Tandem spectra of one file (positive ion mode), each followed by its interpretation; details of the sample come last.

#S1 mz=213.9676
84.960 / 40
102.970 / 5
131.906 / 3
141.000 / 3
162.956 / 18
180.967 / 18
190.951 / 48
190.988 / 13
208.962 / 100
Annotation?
Likely inorganic or metal-containing ion. Elutes at 0.6 min.

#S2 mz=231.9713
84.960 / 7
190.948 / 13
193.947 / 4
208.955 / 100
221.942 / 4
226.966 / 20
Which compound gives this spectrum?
Likely inorganic or metal-containing ion. Elutes at 0.6 min.

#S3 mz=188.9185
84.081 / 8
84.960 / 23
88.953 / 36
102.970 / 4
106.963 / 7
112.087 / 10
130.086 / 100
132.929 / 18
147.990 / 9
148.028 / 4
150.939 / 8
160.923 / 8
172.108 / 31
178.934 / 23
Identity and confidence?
No confident formula. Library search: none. Elutes at 0.6 min.

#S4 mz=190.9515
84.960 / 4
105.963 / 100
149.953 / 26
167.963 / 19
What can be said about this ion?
Likely inorganic or metal-containing ion. Elutes at 0.6 min.

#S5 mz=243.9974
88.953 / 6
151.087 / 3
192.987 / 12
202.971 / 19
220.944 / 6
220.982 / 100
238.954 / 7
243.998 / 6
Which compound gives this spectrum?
Likely inorganic or metal-containing ion. Elutes at 0.6 min.

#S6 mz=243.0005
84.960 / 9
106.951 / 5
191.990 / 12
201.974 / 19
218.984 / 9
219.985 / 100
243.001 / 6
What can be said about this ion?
Likely inorganic or metal-containing ion. Elutes at 0.6 min.

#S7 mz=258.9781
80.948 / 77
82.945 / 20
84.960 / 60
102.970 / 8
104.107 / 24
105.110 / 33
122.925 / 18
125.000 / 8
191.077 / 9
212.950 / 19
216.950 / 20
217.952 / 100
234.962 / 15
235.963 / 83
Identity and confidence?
Likely inorganic or metal-containing ion. Elutes at 0.6 min.

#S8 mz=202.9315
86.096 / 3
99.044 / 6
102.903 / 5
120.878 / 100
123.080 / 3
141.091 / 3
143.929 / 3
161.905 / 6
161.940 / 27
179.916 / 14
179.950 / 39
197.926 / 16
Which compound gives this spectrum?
Likely inorganic or metal-containing ion. Elutes at 0.7 min.

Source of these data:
Source given for the study: environmental samples
MS platform: Q Exactive
Preparation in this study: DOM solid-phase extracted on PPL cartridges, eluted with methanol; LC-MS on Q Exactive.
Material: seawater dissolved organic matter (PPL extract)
Extract: PPL solid-phase extraction, methanol
Setting: water depth 2 m
Title: DOM - Patagonia Fjord
